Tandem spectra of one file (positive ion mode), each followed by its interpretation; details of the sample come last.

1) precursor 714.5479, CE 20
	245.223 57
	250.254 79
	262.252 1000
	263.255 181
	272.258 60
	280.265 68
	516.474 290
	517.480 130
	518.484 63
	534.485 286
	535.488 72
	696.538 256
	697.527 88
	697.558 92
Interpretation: Tentatively the lipid HexCer 34:2;O3 (C40H75NO9, [M+H]+). Estimated probability 0.59. Retention time: 229 s.
Fragment ions: 250.254 = C17H32N+ | 262.252 = C18H32N+ | 272.258 = C16H34NO2+ | 280.265 = C18H34NO+ | 516.474 = C34H62NO2+ | 534.485 = C34H64NO3+ | 696.538 = C40H74NO8+ (loss of H2O) | 697.527 = C40H73O9+ (loss of NH3)

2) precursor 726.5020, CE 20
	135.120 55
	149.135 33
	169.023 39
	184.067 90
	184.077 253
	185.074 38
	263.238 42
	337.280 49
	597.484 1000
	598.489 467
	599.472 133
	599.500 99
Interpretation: Composition C40H73NO8P+; not identified further. Retention time: 221 s.

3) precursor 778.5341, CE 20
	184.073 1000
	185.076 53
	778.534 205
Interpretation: Likely formula C44H76NO8P ([M+H]+, ion C44H77NO8P+). Class: Glycerophospholipids. Estimated probability 0.82. Retention time: 221 s.
Fragment ions: 184.073 = C5H15NO4P+ | 778.534 = precursor

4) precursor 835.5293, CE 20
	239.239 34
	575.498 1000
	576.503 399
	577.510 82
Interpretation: Tentatively the lipid PI 34:2 (C43H79O13P, [M+H]+). Estimated probability 0.64. Retention time: 225 s.

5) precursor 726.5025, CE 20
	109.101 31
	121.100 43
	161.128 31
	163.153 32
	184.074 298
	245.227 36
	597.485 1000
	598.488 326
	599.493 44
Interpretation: Composition C40H73NO8P+; not identified further. Retention time: 221 s.

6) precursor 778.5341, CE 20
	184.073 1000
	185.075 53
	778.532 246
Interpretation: Likely formula C44H76NO8P ([M+H]+, ion C44H77NO8P+). Class: Glycerophospholipids. Estimated probability 0.82. Retention time: 222 s.
Fragment ions: 184.073 = C5H15NO4P+ | 778.532 = precursor

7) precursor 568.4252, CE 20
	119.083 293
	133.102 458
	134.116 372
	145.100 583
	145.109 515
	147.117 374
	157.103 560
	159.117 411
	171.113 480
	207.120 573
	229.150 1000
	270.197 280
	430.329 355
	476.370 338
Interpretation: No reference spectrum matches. No confident formula. By mass alone: 159.117 C12H15+, 134.116 C6H16NO2+. Retention time: 215 s.

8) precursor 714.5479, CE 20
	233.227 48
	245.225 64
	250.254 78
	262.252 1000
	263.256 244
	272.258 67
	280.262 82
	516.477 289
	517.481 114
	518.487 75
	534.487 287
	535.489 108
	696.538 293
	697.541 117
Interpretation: Tentatively the lipid HexCer 34:2;O3 (C40H75NO9, [M+H]+). Estimated probability 0.53. Retention time: 228 s.
Fragment ions: 233.227 = C17H29+ | 245.225 = C18H29+ | 250.254 = C17H32N+ | 262.252 = C18H32N+ | 272.258 = C16H34NO2+ | 280.262 = C18H34NO+ | 516.477 = C34H62NO2+ | 534.487 = C34H64NO3+ | 696.538 = C40H74NO8+ (loss of H2O)

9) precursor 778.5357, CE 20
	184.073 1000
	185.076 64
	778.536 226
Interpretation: Likely formula C44H76NO8P ([M+H]+, ion C44H77NO8P+). Class: Glycerophospholipids. Estimated probability 0.89. Retention time: 216 s.
Fragment ions: 184.073 = C5H15NO4P+ | 778.536 = precursor

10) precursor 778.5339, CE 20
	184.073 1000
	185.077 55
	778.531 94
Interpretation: Likely formula C44H76NO8P ([M+H]+, ion C44H77NO8P+). Class: Glycerophospholipids. Estimated probability 0.86. Retention time: 226 s.
Fragment ions: 184.073 = C5H15NO4P+ | 778.531 = precursor

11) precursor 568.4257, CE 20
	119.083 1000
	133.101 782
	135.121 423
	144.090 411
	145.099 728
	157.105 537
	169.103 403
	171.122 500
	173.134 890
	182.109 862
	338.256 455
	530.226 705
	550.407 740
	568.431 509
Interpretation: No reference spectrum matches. No confident formula. Retention time: 207 s.

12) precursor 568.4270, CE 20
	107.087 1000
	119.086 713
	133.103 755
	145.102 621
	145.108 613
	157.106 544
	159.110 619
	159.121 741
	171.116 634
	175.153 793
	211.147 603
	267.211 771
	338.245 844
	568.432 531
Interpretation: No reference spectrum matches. No confident formula. By mass alone: 145.102 C11H13+, 107.087 C8H11+. Retention time: 207 s.

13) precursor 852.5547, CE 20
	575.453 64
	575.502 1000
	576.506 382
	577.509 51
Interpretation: Best ion formula, uncertain: C43H83NO13P+. Class: Glycerophospholipids. Estimated probability 0.83. Retention time: 225 s.
Fragment ions: 575.453 = C32H63O8+

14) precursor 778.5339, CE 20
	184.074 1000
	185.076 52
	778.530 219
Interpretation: Likely formula C44H76NO8P ([M+H]+, ion C44H77NO8P+). Class: Glycerophospholipids. Estimated probability 0.82. Retention time: 224 s.

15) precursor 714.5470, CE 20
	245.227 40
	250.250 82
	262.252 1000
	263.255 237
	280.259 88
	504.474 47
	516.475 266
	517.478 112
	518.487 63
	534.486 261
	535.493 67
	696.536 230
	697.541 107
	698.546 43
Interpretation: Tentatively the lipid HexCer 34:2;O3 (C40H75NO9, [M+H]+). Estimated probability 0.52. Retention time: 226 s.
Fragment ions: 250.250 = C17H32N+ | 262.252 = C18H32N+ | 504.474 = C33H62NO2+ | 516.475 = C34H62NO2+ | 518.487 = C34H64NO2+ | 534.486 = C34H64NO3+ | 535.493 = C38H63O+ | 696.536 = C40H74NO8+ (loss of H2O)

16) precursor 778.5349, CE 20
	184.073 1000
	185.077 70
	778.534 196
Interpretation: Likely formula C44H76NO8P ([M+H]+, ion C44H77NO8P+). Estimated probability 0.82. Retention time: 220 s.
Fragment ions: 184.073 = C5H15NO4P+ | 778.534 = precursor

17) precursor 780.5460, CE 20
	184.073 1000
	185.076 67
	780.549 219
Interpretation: Likely formula C44H78NO8P ([M+H]+, ion C44H79NO8P+). Class: Glycerophospholipids. A better scan would help confirm this. Estimated probability 0.90. Retention time: 227 s.
Fragment ions: 184.073 = C5H15NO4P+ | 780.549 = precursor

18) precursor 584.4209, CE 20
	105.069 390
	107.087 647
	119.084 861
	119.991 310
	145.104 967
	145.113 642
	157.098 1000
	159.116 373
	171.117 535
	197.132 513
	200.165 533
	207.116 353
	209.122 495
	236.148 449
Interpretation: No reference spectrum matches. No confident formula. By mass alone: 107.087 C8H11+. Retention time: 205 s.

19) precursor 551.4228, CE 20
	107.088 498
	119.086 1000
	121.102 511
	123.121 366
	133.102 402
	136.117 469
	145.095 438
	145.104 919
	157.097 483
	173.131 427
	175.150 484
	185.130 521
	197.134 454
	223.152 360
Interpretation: Best ion formula, uncertain: C40H55O+. Much of the strong signal is not assigned to this ion. Retention time: 223 s.

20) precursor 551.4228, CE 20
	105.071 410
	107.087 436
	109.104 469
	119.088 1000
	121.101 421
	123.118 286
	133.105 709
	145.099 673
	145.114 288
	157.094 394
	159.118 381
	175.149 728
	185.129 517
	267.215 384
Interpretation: Best ion formula, uncertain: C40H55O+. Much of the strong signal is not assigned to this ion. Retention time: 222 s.

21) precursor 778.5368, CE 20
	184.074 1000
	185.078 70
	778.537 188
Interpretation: Likely formula C44H76NO8P ([M+H]+, ion C44H77NO8P+). Class: Glycerophospholipids. Estimated probability 0.89. Retention time: 218 s.

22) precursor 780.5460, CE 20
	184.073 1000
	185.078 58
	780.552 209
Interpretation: Likely formula C44H78NO8P ([M+H]+, ion C44H79NO8P+). Class: Glycerophospholipids. A better scan would help confirm this. Estimated probability 0.90. Retention time: 226 s.
Fragment ions: 184.073 = C5H15NO4P+ | 780.552 = precursor

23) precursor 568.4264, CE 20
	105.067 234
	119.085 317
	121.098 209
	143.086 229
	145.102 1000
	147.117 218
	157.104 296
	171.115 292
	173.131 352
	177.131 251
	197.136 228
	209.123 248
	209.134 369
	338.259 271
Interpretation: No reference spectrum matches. No confident formula. Retention time: 212 s.

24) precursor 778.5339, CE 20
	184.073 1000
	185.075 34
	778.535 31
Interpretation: Likely formula C44H76NO8P ([M+H]+, ion C44H77NO8P+). Class: Glycerophospholipids. Estimated probability 0.82. Retention time: 226 s.
Fragment ions: 184.073 = C5H15NO4P+ | 778.535 = precursor

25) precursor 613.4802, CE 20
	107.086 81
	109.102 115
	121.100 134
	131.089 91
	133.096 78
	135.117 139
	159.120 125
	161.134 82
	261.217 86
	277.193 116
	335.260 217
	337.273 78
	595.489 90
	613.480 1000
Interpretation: Likely formula C39H64O5 ([M+H]+, ion C39H65O5+). Estimated probability 0.90. Retention time: 229 s.
Fragment ions: 107.086 = C8H11+ | 109.102 = C8H13+ | 121.100 = C9H13+ | 135.117 = C10H15+ | 161.134 = C12H17+ | 277.193 = C21H25+ | 335.260 = C21H35O3+ | 337.273 = C21H37O3+ | 613.480 = precursor

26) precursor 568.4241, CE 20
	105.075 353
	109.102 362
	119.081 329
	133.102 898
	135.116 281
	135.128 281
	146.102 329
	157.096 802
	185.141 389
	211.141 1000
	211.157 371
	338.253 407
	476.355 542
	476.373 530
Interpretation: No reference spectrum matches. No confident formula. By mass alone: 109.102 C8H13+. Retention time: 227 s.

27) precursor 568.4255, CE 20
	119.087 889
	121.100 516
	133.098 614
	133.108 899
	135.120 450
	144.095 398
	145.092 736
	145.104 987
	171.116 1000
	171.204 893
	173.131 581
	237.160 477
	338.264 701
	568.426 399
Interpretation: Best ion formula, uncertain: C40H55O2+. The selected precursor is its M+1 isotope peak. Retention time: 206 s.

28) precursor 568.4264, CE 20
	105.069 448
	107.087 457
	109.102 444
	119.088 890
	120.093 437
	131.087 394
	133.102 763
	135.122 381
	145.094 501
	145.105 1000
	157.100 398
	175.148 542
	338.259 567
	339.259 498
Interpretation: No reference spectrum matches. No confident formula. By mass alone: 133.102 C10H13+, 109.102 C8H13+, 107.087 C8H11+. Retention time: 213 s.

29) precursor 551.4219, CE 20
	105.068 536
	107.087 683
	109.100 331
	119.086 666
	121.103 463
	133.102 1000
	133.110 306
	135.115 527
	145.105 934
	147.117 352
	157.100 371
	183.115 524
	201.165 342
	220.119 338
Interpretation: Best ion formula, uncertain: C40H55O+. Estimated probability 0.69. Retention time: 224 s.
Fragment ions: 107.087 = C8H11+ | 109.100 = C8H13+ | 119.086 = C9H11+ | 121.103 = C9H13+ | 133.102 = C10H13+ | 147.117 = C11H15+ | 157.100 = C12H13+ | 183.115 = C14H15+ | 201.165 = C15H21+

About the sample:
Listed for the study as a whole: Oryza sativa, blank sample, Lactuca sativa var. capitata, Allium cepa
Instrument: Waters Xevo G2 Q-Tof
Sample metadata: tissue: pericarp; organism: Citrullus lanatus subsp. Vulgaris
Study: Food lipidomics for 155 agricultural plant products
